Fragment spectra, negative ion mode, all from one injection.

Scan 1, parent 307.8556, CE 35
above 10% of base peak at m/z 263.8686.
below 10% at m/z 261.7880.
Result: Ion formula probably C7H4Br2NO3-. RT = 306 s

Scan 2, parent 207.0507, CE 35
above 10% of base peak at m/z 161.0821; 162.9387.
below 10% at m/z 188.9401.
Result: Ion formula probably C7H11O7-. This ion alone may not settle the call. Much of the strong signal is not assigned to this ion. RT = 306 s

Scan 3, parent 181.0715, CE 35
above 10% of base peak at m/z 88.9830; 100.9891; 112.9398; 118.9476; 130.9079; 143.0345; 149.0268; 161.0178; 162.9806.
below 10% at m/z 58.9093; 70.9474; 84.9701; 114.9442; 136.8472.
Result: Ion formula probably C6H13O6-. Much of the strong signal is not assigned to this ion. RT = 308 s

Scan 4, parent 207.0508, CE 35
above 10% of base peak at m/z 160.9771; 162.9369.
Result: Ion formula probably C7H11O7-. This ion alone may not settle the call. Much of the strong signal is not assigned to this ion. RT = 309 s

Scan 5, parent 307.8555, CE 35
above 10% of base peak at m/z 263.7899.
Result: Reads as inorganic or metal-containing ion. RT = 309 s

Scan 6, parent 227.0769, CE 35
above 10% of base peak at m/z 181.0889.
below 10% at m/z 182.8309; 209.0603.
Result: Ion formula probably C7H15O8-. This ion alone may not settle the call. Much of the strong signal is not assigned to this ion. RT = 310 s

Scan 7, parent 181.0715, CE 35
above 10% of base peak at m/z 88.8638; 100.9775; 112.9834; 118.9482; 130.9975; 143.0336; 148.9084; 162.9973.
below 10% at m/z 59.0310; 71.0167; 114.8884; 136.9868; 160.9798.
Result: Ion formula probably C6H13O6-. This scan alone may not settle the call. Much of the strong signal is not assigned to this ion. RT = 312 s

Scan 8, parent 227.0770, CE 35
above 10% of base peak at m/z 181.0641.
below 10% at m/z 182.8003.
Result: Ion formula probably C7H15O8-. This ion alone may not settle the call. Much of the strong signal is not assigned to this ion. RT = 312 s

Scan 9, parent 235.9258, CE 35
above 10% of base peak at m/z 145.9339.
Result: Reads as inorganic or metal-containing ion. RT = 313 s

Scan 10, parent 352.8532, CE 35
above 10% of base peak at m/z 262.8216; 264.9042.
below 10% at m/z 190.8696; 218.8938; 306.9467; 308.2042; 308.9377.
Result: Reads as inorganic or metal-containing ion. RT = 315 s

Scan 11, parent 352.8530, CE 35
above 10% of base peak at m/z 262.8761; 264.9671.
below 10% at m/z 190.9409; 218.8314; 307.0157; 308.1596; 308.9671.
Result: Reads as inorganic or metal-containing ion. This scan alone may not settle the call. RT = 318 s

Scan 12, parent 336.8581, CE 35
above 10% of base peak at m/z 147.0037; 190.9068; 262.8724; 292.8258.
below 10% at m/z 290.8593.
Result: Reads as inorganic or metal-containing ion. RT = 318 s

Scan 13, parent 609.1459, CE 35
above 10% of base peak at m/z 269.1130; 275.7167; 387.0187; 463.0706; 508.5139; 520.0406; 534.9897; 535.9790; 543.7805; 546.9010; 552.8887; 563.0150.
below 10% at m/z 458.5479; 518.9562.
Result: The ion is C27H29O16-. Much of the strong signal is not assigned to this ion. RT = 319 s

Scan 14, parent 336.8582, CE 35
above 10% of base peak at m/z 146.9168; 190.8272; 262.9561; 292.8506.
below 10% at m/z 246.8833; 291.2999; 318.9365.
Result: Reads as inorganic or metal-containing ion. RT = 322 s

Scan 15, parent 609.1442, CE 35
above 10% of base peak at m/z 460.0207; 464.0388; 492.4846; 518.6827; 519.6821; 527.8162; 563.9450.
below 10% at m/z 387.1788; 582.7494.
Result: Ion formula probably C27H29O16-. This scan alone may not settle the call. Much of the strong signal is not assigned to this ion. RT = 322 s

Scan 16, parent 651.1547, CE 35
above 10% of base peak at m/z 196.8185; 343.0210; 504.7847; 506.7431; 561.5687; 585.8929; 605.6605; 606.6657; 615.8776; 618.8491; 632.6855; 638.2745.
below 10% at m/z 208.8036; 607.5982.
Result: Ion formula probably C29H31O17-. This ion alone may not settle the call. Much of the strong signal is not assigned to this ion. RT = 324 s

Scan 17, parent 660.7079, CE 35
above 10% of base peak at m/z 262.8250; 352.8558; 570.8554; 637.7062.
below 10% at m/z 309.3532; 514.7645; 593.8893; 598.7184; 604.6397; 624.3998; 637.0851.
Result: Reads as inorganic or metal-containing ion. RT = 324 s

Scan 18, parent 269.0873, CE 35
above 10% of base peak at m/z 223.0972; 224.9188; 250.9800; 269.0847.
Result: Ion formula probably C9H17O9-. This ion alone may not settle the call. Much of the strong signal is not assigned to this ion. RT = 325 s

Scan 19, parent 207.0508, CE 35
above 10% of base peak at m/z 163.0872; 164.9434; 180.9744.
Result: Ion formula probably C7H11O7-. Much of the strong signal is not assigned to this ion. RT = 325 s

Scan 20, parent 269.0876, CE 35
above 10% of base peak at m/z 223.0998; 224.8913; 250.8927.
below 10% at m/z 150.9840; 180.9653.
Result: Ion formula probably C9H17O9-. This ion alone may not settle the call. Much of the strong signal is not assigned to this ion. RT = 327 s

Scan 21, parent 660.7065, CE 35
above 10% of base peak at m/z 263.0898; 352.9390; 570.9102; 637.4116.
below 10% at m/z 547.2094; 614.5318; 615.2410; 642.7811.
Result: Reads as inorganic or metal-containing ion. RT = 327 s

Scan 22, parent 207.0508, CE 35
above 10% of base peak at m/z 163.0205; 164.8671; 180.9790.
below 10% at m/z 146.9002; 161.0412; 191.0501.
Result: Ion formula probably C7H11O7-. Much of the strong signal is not assigned to this ion. RT = 328 s

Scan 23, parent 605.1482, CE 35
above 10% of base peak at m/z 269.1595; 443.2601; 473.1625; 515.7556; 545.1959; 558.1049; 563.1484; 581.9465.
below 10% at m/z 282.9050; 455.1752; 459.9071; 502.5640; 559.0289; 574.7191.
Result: Ion formula probably C28H29O15-. This scan alone may not settle the call. Much of the strong signal is not assigned to this ion. RT = 334 s

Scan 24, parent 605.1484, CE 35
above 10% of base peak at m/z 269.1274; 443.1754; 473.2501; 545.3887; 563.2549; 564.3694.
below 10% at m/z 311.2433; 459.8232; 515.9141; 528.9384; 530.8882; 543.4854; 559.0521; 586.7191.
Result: Ion formula probably C28H29O15-. This scan alone may not settle the call. Much of the strong signal is not assigned to this ion. RT = 338 s

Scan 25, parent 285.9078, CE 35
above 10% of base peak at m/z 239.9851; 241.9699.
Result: Reads as inorganic or metal-containing ion. RT = 338 s

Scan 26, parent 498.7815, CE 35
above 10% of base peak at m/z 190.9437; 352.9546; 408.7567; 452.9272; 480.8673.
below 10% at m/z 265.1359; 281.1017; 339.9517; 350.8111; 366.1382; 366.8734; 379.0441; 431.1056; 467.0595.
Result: Reads as inorganic or metal-containing ion. RT = 340 s

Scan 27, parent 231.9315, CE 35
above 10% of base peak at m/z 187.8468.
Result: Reads as inorganic or metal-containing ion. RT = 340 s

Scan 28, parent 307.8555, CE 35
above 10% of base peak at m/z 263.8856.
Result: Reads as inorganic or metal-containing ion. RT = 343 s

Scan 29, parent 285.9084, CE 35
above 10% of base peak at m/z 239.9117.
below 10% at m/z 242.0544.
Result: Reads as inorganic or metal-containing ion. RT = 344 s

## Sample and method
Listed for the study as a whole: Petroselinum crispum, blank sample
Instrument: LTQ-FT (Thermo Fisher Scientific)
This injection: treatment: cultivation shelf grown, 15N labeled; organism: Petroselinum crispum; cultivar: Paramount; tissue: root
Project: LC-MS analysis of parsley
Repository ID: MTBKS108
